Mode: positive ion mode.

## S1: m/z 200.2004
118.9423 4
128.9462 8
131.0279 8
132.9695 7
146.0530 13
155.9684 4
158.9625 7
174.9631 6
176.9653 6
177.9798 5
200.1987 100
Tentative composition C12H26NO+. Elutes at 5.6 min.

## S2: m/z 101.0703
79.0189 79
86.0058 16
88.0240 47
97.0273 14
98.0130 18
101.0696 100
Tentative composition C4H9N2O+. Some main peaks are unassigned, so the spectrum may be mixed. Elutes at 5.4 min.

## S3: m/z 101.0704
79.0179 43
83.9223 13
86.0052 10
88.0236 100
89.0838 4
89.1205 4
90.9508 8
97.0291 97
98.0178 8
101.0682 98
Not annotated. Elutes at 6.2 min.

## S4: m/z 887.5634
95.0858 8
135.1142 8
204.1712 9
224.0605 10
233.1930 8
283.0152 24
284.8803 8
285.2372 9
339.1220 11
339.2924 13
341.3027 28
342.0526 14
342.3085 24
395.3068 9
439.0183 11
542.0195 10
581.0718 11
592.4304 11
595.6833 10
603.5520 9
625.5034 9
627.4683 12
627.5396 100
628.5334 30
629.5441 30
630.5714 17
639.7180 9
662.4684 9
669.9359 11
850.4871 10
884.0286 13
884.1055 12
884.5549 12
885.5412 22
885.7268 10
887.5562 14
Tentative composition C47H84O13P+. Elutes at 5.9 min.

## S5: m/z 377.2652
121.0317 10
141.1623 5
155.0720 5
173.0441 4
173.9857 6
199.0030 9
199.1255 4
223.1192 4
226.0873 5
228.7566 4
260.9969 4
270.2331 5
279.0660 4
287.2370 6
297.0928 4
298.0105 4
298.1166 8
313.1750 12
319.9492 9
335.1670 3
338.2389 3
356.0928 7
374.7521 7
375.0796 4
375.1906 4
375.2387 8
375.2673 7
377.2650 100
Composition C21H38NaO4+; not identified further. This ion alone may not settle the call. Elutes at 6.1 min.

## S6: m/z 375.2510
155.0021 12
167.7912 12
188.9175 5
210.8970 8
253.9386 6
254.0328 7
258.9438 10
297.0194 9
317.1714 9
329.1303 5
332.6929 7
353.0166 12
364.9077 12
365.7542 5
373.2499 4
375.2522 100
Composition C21H36NaO4+; not identified further. This ion alone may not settle the call. Elutes at 5.6 min.

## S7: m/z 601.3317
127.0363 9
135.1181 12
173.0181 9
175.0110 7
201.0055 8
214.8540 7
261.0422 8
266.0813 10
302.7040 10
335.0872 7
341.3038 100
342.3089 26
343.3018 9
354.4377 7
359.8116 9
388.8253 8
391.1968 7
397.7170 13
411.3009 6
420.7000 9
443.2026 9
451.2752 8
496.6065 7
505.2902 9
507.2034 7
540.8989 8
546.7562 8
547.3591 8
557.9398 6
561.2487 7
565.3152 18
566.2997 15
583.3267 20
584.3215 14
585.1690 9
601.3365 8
Tentatively the lipid LPI 18:0 (C27H53O12P, [M+H]+). Elutes at 5.6 min.

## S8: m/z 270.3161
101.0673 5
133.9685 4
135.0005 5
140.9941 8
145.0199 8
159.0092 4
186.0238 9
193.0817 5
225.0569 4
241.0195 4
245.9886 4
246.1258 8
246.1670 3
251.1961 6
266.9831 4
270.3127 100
Tentative composition C18H40N+. This scan alone may not settle the call. Elutes at 5.7 min.

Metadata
Instrument: maXis
Sample metadata: run type: pooled QC
Study: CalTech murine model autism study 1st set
